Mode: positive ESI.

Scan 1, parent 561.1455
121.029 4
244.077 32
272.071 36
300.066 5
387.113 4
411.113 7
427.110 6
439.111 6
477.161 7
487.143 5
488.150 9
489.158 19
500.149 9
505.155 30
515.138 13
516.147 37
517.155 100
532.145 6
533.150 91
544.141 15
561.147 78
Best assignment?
Mass differences fit CO to 533.150, CO2 to 517.155. Eluted at 4.8 min.

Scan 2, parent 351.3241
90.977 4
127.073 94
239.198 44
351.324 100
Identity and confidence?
Ion C19H39N6+, likely [M+H]+ of C19H38N6; structure open. Likely class: Triazines. (p = 0.84). Eluted at 4.8 min.
Peak assignments: 239.198 = C11H23N6+; 351.324 = C19H39N6+ (precursor)
Ranked candidates for C19H38N6 [M+H]+: CC(C)(C)CC(C)(C)Nc1nc(N)nc(NC(C)(C)CC(C)(C)C)n1 (in silico): 16%; 2-N,4-N-bis(2-ethylhexyl)-1,3,5-triazine-2,4,6-triamine, CCCCC(CC)CNc1nc(N)nc(NCC(CC)CCCC)n1: 3%; other: 81%

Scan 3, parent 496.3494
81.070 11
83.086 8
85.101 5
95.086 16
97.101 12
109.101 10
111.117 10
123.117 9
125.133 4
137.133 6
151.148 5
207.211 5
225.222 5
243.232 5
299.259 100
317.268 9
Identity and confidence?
Probably MGMG 15:0, C24H46O9, as [M+NH4]+. (p = 0.81). Eluted at 4.8 min.
Peak assignments: 81.070 = C6H9+; 83.086 = C6H11+; 85.101 = C6H13+; 95.086 = C7H11+; 97.101 = C7H13+; 109.101 = C8H13+; 111.117 = C8H15+; 123.117 = C9H15+; 125.133 = C9H17+; 137.133 = C10H17+; 151.148 = C11H19+; 207.211 = C15H27+; 225.222 = C15H29O+; 243.232 = C15H31O2+; 299.259 = C18H35O3+; 317.268 = C18H37O4+

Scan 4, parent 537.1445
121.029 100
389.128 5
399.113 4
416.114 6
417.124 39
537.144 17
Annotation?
Tentative formulas, best first: C26H25N4O7S+ 0.10. Eluted at 4.8 min.

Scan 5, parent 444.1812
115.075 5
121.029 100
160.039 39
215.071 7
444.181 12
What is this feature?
Tentative formulas, best first: C27H26NO5+ 0.86. If right, neutral C27H25NO5, [M+H]+. If C27H26NO5+: fragment formulas: 215.071 C13H11O3+, 160.039 C9H6NO2+, 121.029 C7H5O2+, 115.075 C6H11O2+. Eluted at 4.9 min.

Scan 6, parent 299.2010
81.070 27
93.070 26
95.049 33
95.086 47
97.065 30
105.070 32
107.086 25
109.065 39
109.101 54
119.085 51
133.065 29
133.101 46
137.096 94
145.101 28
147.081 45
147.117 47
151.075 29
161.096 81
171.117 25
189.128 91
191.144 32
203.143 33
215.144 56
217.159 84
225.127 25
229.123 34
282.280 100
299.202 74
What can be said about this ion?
Composition C20H27O2+; not identified further. (p = 1.00). Eluted at 4.9 min.
Peak assignments: 81.070 = C6H9+; 93.070 = C7H9+; 95.049 = C6H7O+; 95.086 = C7H11+; 97.065 = C6H9O+; 105.070 = C8H9+; 107.086 = C8H11+; 109.065 = C7H9O+; 109.101 = C8H13+; 119.085 = C9H11+; 133.065 = C9H9O+; 133.101 = C10H13+; 137.096 = C9H13O+; 145.101 = C11H13+; 147.081 = C10H11O+; 147.117 = C11H15+; 151.075 = C9H11O2+; 161.096 = C11H13O+; 171.117 = C13H15+; 189.128 = C13H17O+; 191.144 = C13H19O+; 203.143 = C14H19O+ (C6H8O lost); 215.144 = C15H19O+ (C5H8O lost); 217.159 = C15H21O+ (C5H6O lost); 225.127 = C16H17O+ (C4H10O lost); 229.123 = C15H17O2+ (C5H10 lost); 299.202 = C20H27O2+ (precursor)

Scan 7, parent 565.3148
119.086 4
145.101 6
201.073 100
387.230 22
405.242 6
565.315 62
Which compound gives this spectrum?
Ion C32H46NaO7+, likely [M+Na]+ of C32H46O7; structure open. (p = 0.73). Eluted at 4.9 min.
Peak assignments: 119.086 = C9H11+; 145.101 = C11H13+; 201.073 = C7H14NaO5+; 387.230 = C25H32NaO2+; 565.315 = C32H46NaO7+ (precursor)

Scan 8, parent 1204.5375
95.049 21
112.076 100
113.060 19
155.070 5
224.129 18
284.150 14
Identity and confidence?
Low-mass fragments fit 113.060 C6H9O2+, 112.076 C6H10NO+, 95.049 C6H7O+. Eluted at 5.0 min.

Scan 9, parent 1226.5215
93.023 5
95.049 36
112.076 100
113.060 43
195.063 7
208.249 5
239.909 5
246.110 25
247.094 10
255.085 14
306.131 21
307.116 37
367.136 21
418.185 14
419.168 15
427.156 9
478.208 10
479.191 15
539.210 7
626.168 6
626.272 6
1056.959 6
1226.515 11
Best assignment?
Low-mass fragments fit 113.060 C6H9O2+, 112.076 C6H10NO+, 95.049 C6H7O+. Eluted at 5.0 min.

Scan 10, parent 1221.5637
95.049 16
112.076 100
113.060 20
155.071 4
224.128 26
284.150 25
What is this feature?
Low-mass fragments fit 113.060 C6H9O2+, 112.076 C6H10NO+, 95.049 C6H7O+. Eluted at 5.0 min.

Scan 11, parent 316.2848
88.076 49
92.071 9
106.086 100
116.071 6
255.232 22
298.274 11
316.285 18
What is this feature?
[M+H]+ of C18H37NO3; probably N,N-bis(2-hydroxyethyl)tetradecanamide, CCCCCCCCCCCCCC(=O)N(CCO)CCO or a near isomer. Likely class: Fatty Acyls. (p = 0.73). Eluted at 5.0 min.
Peak assignments: 88.076 = C4H10NO+; 92.071 = C3H10NO2+; 106.086 = C4H12NO2+; 116.071 = C5H10NO2+; 255.232 = C16H31O2+ (C2H7NO lost); 298.274 = C18H36NO2+ (H2O lost); 316.285 = C18H38NO3+ (precursor)
Ranked candidates for C18H37NO3 [M+H]+: N,N-bis(2-hydroxyethyl)tetradecanamide, CCCCCCCCCCCCCC(=O)N(CCO)CCO: 73%; other: 27%

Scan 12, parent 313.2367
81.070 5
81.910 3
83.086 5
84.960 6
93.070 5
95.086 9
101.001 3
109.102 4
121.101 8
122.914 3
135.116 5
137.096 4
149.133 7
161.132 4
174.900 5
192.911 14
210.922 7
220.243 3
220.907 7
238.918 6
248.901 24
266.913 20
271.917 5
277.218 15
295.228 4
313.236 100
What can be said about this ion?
Low-mass fragments fit 149.133 C11H17+, 137.096 C9H13O+, 121.101 C9H13+, 109.102 C8H13+, 95.086 C7H11+, 93.070 C7H9+, 83.086 C6H11+, 81.070 C6H9+. Eluted at 5.0 min.

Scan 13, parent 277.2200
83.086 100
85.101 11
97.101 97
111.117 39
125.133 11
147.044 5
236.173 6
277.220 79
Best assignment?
Low-mass fragments fit 85.101 C6H13+. Tentative formulas, best first: C15H33O2S+ 0.37. Eluted at 5.1 min.

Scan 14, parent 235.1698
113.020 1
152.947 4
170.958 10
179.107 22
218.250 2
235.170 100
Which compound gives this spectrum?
Ion C15H23O2+, likely [M+H]+ of C15H22O2; structure open. (p = 0.79). Eluted at 5.1 min.
Peak assignments: 179.107 = C11H15O2+ (C4H8 lost); 235.170 = C15H23O2+ (precursor)

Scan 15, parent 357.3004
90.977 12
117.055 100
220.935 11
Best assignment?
Best ion formula, uncertain: C21H41O4+. (p = 0.85). Eluted at 5.1 min.
Peak assignments: 117.055 = C5H9O3+

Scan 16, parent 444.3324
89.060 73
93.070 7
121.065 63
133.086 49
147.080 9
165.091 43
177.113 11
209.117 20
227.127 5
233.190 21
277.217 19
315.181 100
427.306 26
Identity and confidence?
[M+NH4]+ of C24H42O6, probably CC(C)(C)CC(C)(C)c1ccc(OCCOCCOCCOCCOCCO)cc1. Likely class: Benzene and substituted derivatives. (p = 0.77). Eluted at 5.1 min.
Peak assignments: 93.070 = C7H9+; 121.065 = C8H9O+; 147.080 = C10H11O+; 165.091 = C10H13O2+; 209.117 = C12H17O3+; 227.127 = C12H19O4+; 233.190 = C16H25O+; 315.181 = C16H27O6+; 427.306 = C24H43O6+ (NH3 lost)
Ranked candidates for C24H42O6 [M+NH4]+: CC(C)(C)CC(C)(C)c1ccc(OCCOCCOCCOCCOCCO)cc1: 77%; other: 23%

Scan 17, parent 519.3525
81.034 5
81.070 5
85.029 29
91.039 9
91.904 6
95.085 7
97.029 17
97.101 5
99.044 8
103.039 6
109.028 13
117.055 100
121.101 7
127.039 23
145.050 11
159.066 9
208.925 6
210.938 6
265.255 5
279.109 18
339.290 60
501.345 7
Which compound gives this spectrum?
Mass differences fit C6H12O6 to 339.290. Tentative formulas, best first: C27H51O9+ 0.88. If right, neutral C27H50O9, [M+H]+. If C27H51O9+: fragments: 339.290 C21H39O3+, 279.109 C11H19O8+, 159.066 C7H11O4+, 145.050 C6H9O4+, 127.039 C6H7O3+, 121.101 C9H13+, 117.055 C5H9O3+, 109.028 C6H5O2+, 103.039 C4H7O3+, 99.044 C5H7O2+, 97.101 C7H13+, 97.029 C5H5O2+, 95.085 C7H11+, 91.039 C3H7O3+, 85.029 C4H5O2+, 81.070 C6H9+, 81.034 C5H5O+. Eluted at 5.1 min.

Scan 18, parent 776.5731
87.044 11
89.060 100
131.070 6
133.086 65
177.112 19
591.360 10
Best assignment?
Best ion formula, uncertain: C38H82NO14+. Likely class: Organooxygen compounds. (p = 0.50). Eluted at 5.2 min.
Peak assignments: 87.044 = C4H7O2+; 89.060 = C4H9O2+; 131.070 = C6H11O3+; 133.086 = C6H13O3+; 177.112 = C8H17O4+; 591.360 = C26H55O14+
Ranked candidates for C38H78O14 [M+NH4]+: CCCCCCCCCCCCOCCOCCOCCOCCOCCOCCOCCOCCOCCOCCOCCOCCOCCO: 42%; other: 58%

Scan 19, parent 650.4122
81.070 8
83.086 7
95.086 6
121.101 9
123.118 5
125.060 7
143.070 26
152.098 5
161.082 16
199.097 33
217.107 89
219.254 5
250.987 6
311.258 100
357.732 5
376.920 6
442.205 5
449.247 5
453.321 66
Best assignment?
Tentative formulas, best first: C32H60NO12+ 0.75. If right, neutral C32H56O12, [M+NH4]+. If C32H60NO12+: fragment formulas: 453.321 C26H45O6+, 311.258 C19H35O3+, 217.107 C10H17O5+, 199.097 C10H15O4+, 161.082 C7H13O4+, 143.070 C7H11O3+, 125.060 C7H9O2+, 123.118 C9H15+, 121.101 C9H13+, 95.086 C7H11+, 83.086 C6H11+, 81.070 C6H9+. Eluted at 5.2 min.

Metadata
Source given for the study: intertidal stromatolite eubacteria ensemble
Instrument: Q Exactive
Preparation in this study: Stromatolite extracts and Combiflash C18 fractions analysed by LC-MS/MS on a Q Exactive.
Setting: intertidal pool
Title: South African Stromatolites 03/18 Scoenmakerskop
